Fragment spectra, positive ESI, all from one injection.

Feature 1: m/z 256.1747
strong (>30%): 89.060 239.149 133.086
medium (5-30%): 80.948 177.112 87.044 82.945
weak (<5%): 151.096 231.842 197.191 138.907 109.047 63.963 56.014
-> [M+NH4]+ of C10H22O6, probably pentaethylene glycol, OCCOCCOCCOCCOCCO. Likely class: Organooxygen compounds. tR 353 s.
Assigned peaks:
- 239.149: C10H23O6+
- 177.112: C8H17O4+ from *CCOCCOCCOCCO
- 133.086: C6H13O3+ from *CCOCCOCCO
- 89.060: C4H9O2+ from *CCOCCO
- 87.044: C4H7O2+
Possible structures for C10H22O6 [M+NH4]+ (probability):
- pentaethylene glycol, OCCOCCOCCOCCOCCO 89%
- other 11%

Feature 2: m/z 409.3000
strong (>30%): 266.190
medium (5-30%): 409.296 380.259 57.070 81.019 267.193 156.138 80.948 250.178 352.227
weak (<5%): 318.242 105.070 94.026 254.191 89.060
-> By mass alone: 156.138 C9H18NO+, 57.070 C4H9+. tR 334 s.

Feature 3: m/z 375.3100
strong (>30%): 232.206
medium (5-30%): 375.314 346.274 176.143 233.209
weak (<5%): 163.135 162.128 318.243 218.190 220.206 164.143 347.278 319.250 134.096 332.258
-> Formula candidates: C22H39N4O+ 0.08. tR 341 s.

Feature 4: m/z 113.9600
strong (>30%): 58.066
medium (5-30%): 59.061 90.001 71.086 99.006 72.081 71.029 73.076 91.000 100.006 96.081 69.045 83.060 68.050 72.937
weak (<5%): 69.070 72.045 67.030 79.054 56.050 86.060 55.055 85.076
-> Not annotated. tR 328 s.

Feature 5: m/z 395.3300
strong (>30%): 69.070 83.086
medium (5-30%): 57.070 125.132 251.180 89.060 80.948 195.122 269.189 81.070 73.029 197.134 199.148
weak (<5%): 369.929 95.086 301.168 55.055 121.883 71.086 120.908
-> Ion formula C28H43O+; adduct and structure open. Likely class: Steroids and steroid derivatives. A better scan would help confirm this. tR 355 s.
Assigned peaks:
- 269.189: C19H25O+
- 251.180: C19H23+
- 199.148: C15H19+
- 125.132: C9H17+
- 95.086: C7H11+
- 83.086: C6H11+
- 81.070: C6H9+
- 69.070: C5H9+
- 57.070: C4H9+
- 55.055: C4H7+

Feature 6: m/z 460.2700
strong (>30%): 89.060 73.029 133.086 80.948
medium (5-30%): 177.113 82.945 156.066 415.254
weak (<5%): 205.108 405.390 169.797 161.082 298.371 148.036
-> Formula candidates: C26H38NO6+ 0.32. By mass alone: 156.066 C7H10NO3+, 133.086 C6H13O3+, 89.060 C4H9O2+, 73.029 C3H5O2+. Often a marker: 133.086 (polyethylene glycol unit), 89.060 (polyethylene glycol unit); isomers are possible. tR 336 s.

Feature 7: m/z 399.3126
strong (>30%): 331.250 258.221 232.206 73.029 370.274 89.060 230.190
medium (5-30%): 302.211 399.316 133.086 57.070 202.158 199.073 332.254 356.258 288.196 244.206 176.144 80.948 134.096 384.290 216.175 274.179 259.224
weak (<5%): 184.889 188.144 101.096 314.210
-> Losses from the precursor: C5H8 to 331.250. By mass alone: 134.096 C9H12N+, 89.060 C4H9O2+, 73.029 C3H5O2+, 57.070 C4H9+. Often a marker: 89.060 (polyethylene glycol unit); isomers are possible. tR 345 s.

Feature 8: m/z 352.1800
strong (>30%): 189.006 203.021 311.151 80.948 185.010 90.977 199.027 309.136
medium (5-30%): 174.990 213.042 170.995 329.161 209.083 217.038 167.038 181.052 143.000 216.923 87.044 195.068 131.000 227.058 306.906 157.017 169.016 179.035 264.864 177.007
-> Likely metal adduct ion. tR 318 s.

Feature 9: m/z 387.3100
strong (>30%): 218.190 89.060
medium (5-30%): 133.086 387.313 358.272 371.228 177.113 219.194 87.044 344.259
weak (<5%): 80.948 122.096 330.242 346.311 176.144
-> By mass alone: 133.086 C6H13O3+, 89.060 C4H9O2+, 87.044 C4H7O2+. Often a marker: 133.086 (polyethylene glycol unit), 89.060 (polyethylene glycol unit); isomers are possible. tR 342 s.

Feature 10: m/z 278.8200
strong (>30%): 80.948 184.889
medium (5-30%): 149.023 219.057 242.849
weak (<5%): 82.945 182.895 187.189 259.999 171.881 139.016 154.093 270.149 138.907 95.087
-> Likely inorganic or metal-containing ion. tR 352 s.

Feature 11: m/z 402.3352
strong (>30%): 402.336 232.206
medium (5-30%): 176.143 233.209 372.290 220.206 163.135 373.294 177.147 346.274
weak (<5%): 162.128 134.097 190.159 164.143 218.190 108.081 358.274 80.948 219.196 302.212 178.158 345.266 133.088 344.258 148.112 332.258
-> By mass alone: 164.143 C11H18N+, 162.128 C11H16N+, 134.097 C9H12N+. tR 346 s.

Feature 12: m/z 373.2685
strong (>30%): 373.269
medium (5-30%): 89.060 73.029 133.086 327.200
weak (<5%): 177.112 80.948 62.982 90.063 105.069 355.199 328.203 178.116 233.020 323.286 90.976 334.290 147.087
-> Formula candidates: C19H37N2O5+ 0.45. By mass alone: 133.086 C6H13O3+, 105.069 C8H9+, 89.060 C4H9O2+, 73.029 C3H5O2+. Often a marker: 133.086 (polyethylene glycol unit), 89.060 (polyethylene glycol unit); isomers are possible. tR 345 s.

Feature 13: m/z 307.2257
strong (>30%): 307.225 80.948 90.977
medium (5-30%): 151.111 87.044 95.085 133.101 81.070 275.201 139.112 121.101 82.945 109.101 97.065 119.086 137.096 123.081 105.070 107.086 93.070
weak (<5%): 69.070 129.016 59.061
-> Best ion formula, uncertain: C19H31O3+. A better scan would help confirm this. tR 321 s.

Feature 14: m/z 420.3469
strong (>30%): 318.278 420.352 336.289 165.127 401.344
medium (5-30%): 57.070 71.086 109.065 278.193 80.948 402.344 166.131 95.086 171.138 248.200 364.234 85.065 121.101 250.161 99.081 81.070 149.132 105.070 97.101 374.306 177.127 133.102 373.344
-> Formula candidates: C26H46NO3+ 0.51. Top candidate: [M+H]+ of C26H45NO3. If C26H46NO3+: main product ions: 374.306 C24H40NO2+, 336.289 C21H38NO2+, 318.278 C21H36NO+, 248.200 C16H26NO+, 177.127 C12H17O+, 171.138 C10H19O2+, 165.127 C11H17O+, 149.132 C11H17+, 133.102 C10H13+, 121.101 C9H13+, 109.065 C7H9O+, 105.070 C8H9+, 99.081 C6H11O+, 97.101 C7H13+, 95.086 C7H11+, 85.065 C5H9O+, 81.070 C6H9+, 71.086 C5H11+, 57.070 C4H9+. tR 343 s.

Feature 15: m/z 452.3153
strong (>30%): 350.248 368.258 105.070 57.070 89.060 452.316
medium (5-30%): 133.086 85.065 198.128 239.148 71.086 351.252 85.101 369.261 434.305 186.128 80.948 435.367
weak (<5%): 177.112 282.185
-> C29H42NO3+; most likely C29H41NO3 as [M+H]+. No structure assigned. tR 326 s.
Assigned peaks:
- 452.316: precursor
- 434.305: C29H40NO2+
- 368.258: C24H34NO2+
- 350.248: C24H32NO+
- 198.128: C14H16N+
- 186.128: C13H16N+
- 105.070: C8H9+
- 85.101: C6H13+
- 85.065: C5H9O+
- 71.086: C5H11+
- 57.070: C4H9+

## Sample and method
Source given for the study: environmental samples
Mass spectrometer: Q Exactive
Preparation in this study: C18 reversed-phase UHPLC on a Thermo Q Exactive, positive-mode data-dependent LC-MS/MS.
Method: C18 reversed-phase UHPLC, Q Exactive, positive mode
Data set: EMP 500 Metabolomics
Keywords: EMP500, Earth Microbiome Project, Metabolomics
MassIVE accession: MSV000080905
